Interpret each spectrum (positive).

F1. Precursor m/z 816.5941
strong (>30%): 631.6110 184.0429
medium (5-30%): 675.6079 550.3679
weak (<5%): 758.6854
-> Ion formula probably C48H83NO7P+. This scan alone may not settle the call. Retention 19.4 min.

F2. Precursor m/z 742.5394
strong (>30%): 559.4732 [C34H64NaO4+] 537.4912 [C34H65O4+] 184.0745 146.9827 [C2H5NaO4P+]
medium (5-30%): 742.5407 [precursor] 683.4664 [C36H69NaO8P+]
weak (<5%): 427.2247
-> Probably PC 31:0, C39H78NO8P, as [M+Na]+. Estimated probability 0.82. Retention 19.5 min.

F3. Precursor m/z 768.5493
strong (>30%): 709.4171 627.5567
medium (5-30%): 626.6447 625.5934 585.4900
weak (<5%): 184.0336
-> The ion is C43H77NO8P+. What was isolated is the M+2 isotope of that ion. Retention 19.5 min.

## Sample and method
Source: Homo sapiens
Acquired on: LTQ Orbitrap Velos
Sample: treatment: viral protein E plasmid; time: 48 h; strain: HEK293T; material: cells
Project: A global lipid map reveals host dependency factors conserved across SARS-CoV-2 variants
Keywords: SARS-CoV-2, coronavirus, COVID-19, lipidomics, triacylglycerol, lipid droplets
